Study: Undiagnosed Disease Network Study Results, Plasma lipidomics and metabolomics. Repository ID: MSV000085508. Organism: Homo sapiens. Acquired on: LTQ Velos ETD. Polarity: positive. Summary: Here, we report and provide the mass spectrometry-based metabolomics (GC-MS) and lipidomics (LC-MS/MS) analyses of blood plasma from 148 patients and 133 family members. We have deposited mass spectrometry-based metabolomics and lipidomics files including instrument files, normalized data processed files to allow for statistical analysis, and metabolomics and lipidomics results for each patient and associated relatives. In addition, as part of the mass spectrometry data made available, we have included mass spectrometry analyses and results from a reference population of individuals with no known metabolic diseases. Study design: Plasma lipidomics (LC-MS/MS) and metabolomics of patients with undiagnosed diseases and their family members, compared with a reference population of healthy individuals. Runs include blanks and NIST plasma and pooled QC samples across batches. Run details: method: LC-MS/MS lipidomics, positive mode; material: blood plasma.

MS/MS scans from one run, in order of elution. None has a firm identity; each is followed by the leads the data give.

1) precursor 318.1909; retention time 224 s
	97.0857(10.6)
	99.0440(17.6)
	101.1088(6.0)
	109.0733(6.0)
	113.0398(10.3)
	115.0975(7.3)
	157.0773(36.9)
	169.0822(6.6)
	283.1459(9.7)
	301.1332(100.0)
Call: Ion formula probably C15H28NO6+. This scan alone may not settle the call. Much of the strong signal is not assigned to this ion.

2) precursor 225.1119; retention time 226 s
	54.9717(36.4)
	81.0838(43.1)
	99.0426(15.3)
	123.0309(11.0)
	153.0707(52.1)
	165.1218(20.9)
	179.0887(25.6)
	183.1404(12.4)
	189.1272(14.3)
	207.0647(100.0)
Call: Ion formula C12H17O4+; adduct and structure open. This scan alone may not settle the call. Much of the strong signal is not assigned to this ion.

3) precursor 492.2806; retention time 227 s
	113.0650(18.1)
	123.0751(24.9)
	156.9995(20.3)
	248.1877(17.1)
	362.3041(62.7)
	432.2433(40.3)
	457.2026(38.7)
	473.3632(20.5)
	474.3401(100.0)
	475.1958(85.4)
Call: Ion formula probably C23H42NO10+. This scan alone may not settle the call.

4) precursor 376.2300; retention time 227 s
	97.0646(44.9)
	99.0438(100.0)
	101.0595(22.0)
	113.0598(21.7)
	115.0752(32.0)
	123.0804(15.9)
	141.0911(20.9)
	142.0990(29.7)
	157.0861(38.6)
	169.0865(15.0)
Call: Tentative formulas, best first: C16H35NNaO7+ (score 0.83, explains 91%). The first would be C16H35NO7 as [M+Na]+. If C16H35NNaO7+: assigned ions: 169.0865 C9H13O3+, 157.0861 C8H13O3+, 141.0911 C8H13O2+, 123.0804 C8H11O+, 115.0752 C6H11O2+, 113.0598 C6H9O2+, 101.0595 C5H9O2+, 99.0438 C5H7O2+, 97.0646 C6H9O+.

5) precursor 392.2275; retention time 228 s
	97.0644(71.4) C6H9O+
	99.0438(100.0) C5H7O2+
	101.0591(43.4) C5H9O2+
	111.0803(27.9) C7H11O+
	113.0595(60.5) C6H9O2+
	115.0751(42.1) C6H11O2+
	123.0804(28.3) C8H11O+
	131.0698(23.8) C6H11O3+
	141.0906(21.3) C8H13O2+
	374.2697(21.2)
Call: Ion formula probably C18H34NO8+.

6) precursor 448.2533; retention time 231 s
	97.0645(59.9) C6H9O+
	99.0438(40.2) C5H7O2+
	109.0646(22.5) C7H9O+
	113.0596(23.9) C6H9O2+
	115.0752(50.5) C6H11O2+
	131.0701(24.1) C6H11O3+
	147.0805(100.0) C10H11O+
	169.0859(44.6) C9H13O3+
	392.1039(20.7)
	403.1454(30.9)
Call: Ion formula probably C21H38NO9+.

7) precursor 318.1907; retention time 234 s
	97.0645(41.5) C6H9O+
	99.0438(100.0) C5H7O2+
	101.0594(10.0) C5H9O2+
	109.0646(6.5) C7H9O+
	113.0597(15.1) C6H9O2+
	115.0751(34.6) C6H11O2+
	123.0805(8.9) C8H11O+
	141.0905(8.3) C8H13O2+
	157.0860(35.2) C8H13O3+
	169.0853(5.6) C9H13O3+
Call: Ion C15H28NO6+, likely [M+NH4]+ of C15H24O6; structure open.
Possible structures for C15H24O6 [M+NH4]+ (probability): 0.11 CC=COC1C(C2COC(C)(C)O2)OC2OC(C)(C)OC21; 0.89 not listed

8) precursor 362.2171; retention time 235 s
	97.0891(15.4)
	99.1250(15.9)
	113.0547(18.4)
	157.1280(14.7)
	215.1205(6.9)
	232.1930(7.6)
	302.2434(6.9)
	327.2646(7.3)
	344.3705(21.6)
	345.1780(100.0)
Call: Ion formula C17H32NO7+; adduct and structure open. This scan alone may not settle the call.

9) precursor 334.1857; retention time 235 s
	97.0645(100.0) C6H9O+
	99.0437(72.7) C5H7O2+
	101.0596(68.5) C5H9O2+
	111.0805(36.7) C7H11O+
	113.0594(66.4) C6H9O2+
	115.0759(38.6) C6H11O2+
	123.0808(39.5) C8H11O+
	131.0700(48.9) C6H11O3+
	151.0726(40.2)
	169.0871(36.5)
Call: Ion C15H28NO7+, likely [M+NH4]+ of C15H24O7; structure open. This scan alone may not settle the call.

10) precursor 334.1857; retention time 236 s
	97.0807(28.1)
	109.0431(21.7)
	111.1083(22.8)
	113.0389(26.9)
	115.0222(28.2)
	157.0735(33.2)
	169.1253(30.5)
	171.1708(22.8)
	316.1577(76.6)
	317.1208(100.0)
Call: Ion formula C15H28NO7+; adduct and structure open. This scan alone may not settle the call. Much of the strong signal is not assigned to this ion.

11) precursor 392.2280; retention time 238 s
	97.0645(100.0) C6H9O+
	99.0437(98.2) C5H7O2+
	101.0593(47.4) C5H9O2+
	111.0805(33.8) C7H11O+
	113.0595(78.1) C6H9O2+
	115.0750(59.0) C6H11O2+
	123.0802(50.7) C8H11O+
	131.0706(34.0) C6H11O3+
	157.0860(26.6) C8H13O3+
	374.2707(26.1)
Call: Ion formula probably C18H34NO8+.

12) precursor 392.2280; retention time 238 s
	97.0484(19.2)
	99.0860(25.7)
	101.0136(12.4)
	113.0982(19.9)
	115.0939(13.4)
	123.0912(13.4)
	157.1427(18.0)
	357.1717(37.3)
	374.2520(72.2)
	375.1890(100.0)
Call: Ion formula probably C18H34NO8+. This scan alone may not settle the call.

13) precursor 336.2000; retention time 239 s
	97.0646(52.6) C6H9O+
	113.0597(31.1) C6H9O2+
	115.0759(35.8) C6H11O2+
	123.0807(44.0) C8H11O+
	131.0721(28.7) C9H9N+•
	138.0916(60.6) C8H12NO+
	164.1076(53.1) C10H14NO+
	204.1378(39.7) C13H18NO+
	222.1490(28.4) C13H20NO2+
	318.2108(100.0)
Call: Ion formula probably C15H30NO7+. This ion alone may not settle the call.

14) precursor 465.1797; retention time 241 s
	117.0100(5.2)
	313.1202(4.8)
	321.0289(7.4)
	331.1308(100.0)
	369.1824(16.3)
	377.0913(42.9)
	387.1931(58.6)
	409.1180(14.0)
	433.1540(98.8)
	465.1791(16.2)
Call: Tentative formulas, best first: C20H35O8P2+ (score 0.60, explains 100%). The first would be C20H34O8P2 as [M+H]+. If C20H35O8P2+: assigned ions: 433.1540 C19H31O7P2+, 409.1180 C16H27O8P2+, 377.0913 C15H23O7P2+, 369.1824 C19H30O5P+, 321.0289 C11H15O7P2+, 313.1202 C15H22O5P+. Mass differences fit CH4O to 433.1540, C4H8 to 409.1180.

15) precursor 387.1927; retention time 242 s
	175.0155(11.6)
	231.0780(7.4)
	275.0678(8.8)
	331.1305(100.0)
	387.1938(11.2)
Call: Tentative formulas, best first: C19H32O6P+ (score 0.53, explains 100%); C24H28NaO3+ (score 0.08, explains 95%). The first would be C19H31O6P as [M+H]+. If C19H32O6P+: assigned ions: 331.1305 C15H24O6P+, 275.0678 C11H16O6P+, 231.0780 C10H16O4P+, 175.0155 C6H8O4P+. Mass differences fit C4H8 to 331.1305.

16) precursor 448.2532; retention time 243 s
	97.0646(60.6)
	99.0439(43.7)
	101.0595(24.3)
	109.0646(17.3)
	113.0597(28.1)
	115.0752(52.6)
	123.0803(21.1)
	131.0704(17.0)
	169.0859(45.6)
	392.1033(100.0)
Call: Fragments with one fitting formula: 131.0704 C6H11O3+, 123.0803 C8H11O+, 115.0752 C6H11O2+, 113.0597 C6H9O2+, 109.0646 C7H9O+, 101.0595 C5H9O2+, 99.0439 C5H7O2+, 97.0646 C6H9O+.

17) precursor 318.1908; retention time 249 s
	95.0852(8.2) C7H11+
	97.0645(45.3) C6H9O+
	99.0438(100.0) C5H7O2+
	101.0594(14.1) C5H9O2+
	111.0803(6.9) C7H11O+
	113.0595(13.9) C6H9O2+
	115.0752(36.5) C6H11O2+
	123.0804(7.4) C8H11O+
	141.0910(8.6) C8H13O2+
	157.0859(40.9) C8H13O3+
Call: Ion C15H28NO6+, likely [M+NH4]+ of C15H24O6; structure open.
Possible structures for C15H24O6 [M+NH4]+ (probability): 0.11 CC=COC1C(C2COC(C)(C)O2)OC2OC(C)(C)OC21; 0.89 not listed

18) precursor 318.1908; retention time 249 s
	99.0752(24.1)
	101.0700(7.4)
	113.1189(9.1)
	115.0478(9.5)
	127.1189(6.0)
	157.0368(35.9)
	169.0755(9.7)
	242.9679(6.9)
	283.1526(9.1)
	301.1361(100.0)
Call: Ion formula C15H28NO6+; adduct and structure open. This scan alone may not settle the call. Much of the strong signal is not assigned to this ion.

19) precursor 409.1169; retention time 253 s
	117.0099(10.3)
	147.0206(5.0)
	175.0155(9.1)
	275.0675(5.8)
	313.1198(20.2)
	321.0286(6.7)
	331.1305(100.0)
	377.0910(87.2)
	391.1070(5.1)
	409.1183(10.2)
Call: Reads as metal adduct ion.

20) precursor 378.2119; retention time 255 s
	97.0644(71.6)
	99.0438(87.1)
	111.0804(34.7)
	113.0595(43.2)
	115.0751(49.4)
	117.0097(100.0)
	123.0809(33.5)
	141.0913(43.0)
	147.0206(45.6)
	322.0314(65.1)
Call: Fragments with one fitting formula: 141.0913 C8H13O2+, 123.0809 C8H11O+, 115.0751 C6H11O2+, 113.0595 C6H9O2+, 111.0804 C7H11O+.

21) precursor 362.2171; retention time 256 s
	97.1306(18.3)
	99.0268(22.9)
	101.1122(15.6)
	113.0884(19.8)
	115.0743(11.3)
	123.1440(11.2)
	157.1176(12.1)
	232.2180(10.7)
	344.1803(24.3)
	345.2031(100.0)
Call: Ion formula C17H32NO7+; adduct and structure open. This scan alone may not settle the call. Much of the strong signal is not assigned to this ion.

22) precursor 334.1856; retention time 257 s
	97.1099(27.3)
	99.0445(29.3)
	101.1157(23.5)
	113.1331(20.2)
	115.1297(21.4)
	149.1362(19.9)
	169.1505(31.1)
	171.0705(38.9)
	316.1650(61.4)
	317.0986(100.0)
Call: Fragments with one fitting formula: 113.1331 C8H17+, 99.0445 C5H7O2+.

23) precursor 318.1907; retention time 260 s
	97.0645(44.8) C6H9O+
	99.0438(100.0) C5H7O2+
	101.0595(14.9) C5H9O2+
	109.0645(6.0) C7H9O+
	113.0595(10.2) C6H9O2+
	115.0752(37.0) C6H11O2+
	123.0806(8.1) C8H11O+
	141.0909(7.5) C8H13O2+
	157.0859(42.7) C8H13O3+
	169.0858(6.9) C9H13O3+
Call: Ion C15H28NO6+, likely [M+NH4]+ of C15H24O6; structure open.
Possible structures for C15H24O6 [M+NH4]+ (probability): 0.11 CC=COC1C(C2COC(C)(C)O2)OC2OC(C)(C)OC21; 0.89 not listed

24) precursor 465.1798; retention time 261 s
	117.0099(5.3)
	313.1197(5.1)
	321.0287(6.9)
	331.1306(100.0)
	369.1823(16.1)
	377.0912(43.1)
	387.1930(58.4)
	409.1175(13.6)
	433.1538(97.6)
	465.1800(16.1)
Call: Tentative formulas, best first: C20H35O8P2+ (score 0.64, explains 100%). The first would be C20H34O8P2 as [M+H]+. If C20H35O8P2+: fragment formulas: 433.1538 C19H31O7P2+, 409.1175 C16H27O8P2+, 377.0912 C15H23O7P2+, 369.1823 C19H30O5P+, 321.0287 C11H15O7P2+, 313.1197 C15H22O5P+. Mass differences fit CH4O to 433.1538, C4H8 to 409.1175.

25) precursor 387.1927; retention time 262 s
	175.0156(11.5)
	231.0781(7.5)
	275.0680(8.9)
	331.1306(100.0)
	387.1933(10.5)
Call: Tentative formulas, best first: C19H32O6P+ (score 0.55, explains 100%); C24H28NaO3+ (score 0.09, explains 100%). The first would be C19H31O6P as [M+H]+. If C19H32O6P+: peaks explained: 331.1306 C15H24O6P+, 275.0680 C11H16O6P+, 231.0781 C10H16O4P+, 175.0156 C6H8O4P+. Mass differences fit C4H8 to 331.1306.

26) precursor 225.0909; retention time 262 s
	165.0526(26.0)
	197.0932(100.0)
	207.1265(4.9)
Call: Ion formula C15H13O2+; adduct and structure open. This scan alone may not settle the call.

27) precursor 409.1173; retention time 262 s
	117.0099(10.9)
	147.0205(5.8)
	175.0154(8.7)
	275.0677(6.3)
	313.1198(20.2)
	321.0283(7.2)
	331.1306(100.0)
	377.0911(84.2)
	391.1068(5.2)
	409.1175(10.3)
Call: Reads as metal adduct ion.

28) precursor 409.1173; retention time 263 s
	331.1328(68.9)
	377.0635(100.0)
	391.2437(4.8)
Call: Reads as metal adduct ion. This scan alone may not settle the call.

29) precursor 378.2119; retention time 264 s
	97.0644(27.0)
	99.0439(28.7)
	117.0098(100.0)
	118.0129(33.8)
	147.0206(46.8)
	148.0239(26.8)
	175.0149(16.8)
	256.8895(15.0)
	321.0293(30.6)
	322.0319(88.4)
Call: Fragments with one fitting formula: 99.0439 C5H7O2+.

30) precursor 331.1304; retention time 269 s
	101.0595(5.6) C5H9O2+
	175.0155(61.5) C6H8O4P+
	227.0468(5.4) C10H12O4P+
	231.0781(19.8) C10H16O4P+
	275.0678(18.8) C11H16O6P+ (loss of C4H8)
	331.1306(100.0) C15H24O6P+ precursor
Call: Ion formula probably C15H24O6P+.
Possible structures for C15H23O6P [M+H]+ (probability): 0.15 CCCCOP(=O)(OCC1(CO)COC1)Oc1ccccc1 (in silico); 0.85 not listed

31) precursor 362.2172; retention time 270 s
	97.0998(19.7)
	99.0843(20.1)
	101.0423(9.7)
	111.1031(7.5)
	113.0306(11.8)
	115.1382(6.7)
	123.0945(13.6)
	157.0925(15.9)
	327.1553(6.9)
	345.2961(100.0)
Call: Ion formula C17H32NO7+; adduct and structure open. This scan alone may not settle the call. Much of the strong signal is not assigned to this ion.

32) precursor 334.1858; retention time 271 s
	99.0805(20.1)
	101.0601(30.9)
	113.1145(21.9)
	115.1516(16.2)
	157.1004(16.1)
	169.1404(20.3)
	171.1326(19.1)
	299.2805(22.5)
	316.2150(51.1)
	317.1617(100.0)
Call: Ion formula C15H28NO7+; adduct and structure open. This scan alone may not settle the call.

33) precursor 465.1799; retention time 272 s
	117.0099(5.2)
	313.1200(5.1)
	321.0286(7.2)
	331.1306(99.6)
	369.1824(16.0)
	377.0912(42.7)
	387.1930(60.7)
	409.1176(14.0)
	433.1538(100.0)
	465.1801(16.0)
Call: Tentative formulas, best first: C20H35O8P2+ (score 0.60, explains 100%). The first would be C20H34O8P2 as [M+H]+. If C20H35O8P2+: main product ions: 433.1538 C19H31O7P2+, 409.1176 C16H27O8P2+, 377.0912 C15H23O7P2+, 369.1824 C19H30O5P+, 321.0286 C11H15O7P2+, 313.1200 C15H22O5P+. Mass differences fit CH4O to 433.1538, C4H8 to 409.1176.

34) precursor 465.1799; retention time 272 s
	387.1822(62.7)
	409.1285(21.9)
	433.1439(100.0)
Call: Tentative formulas, best first: C21H29N4O6S+ (score 0.24, explains 85%).
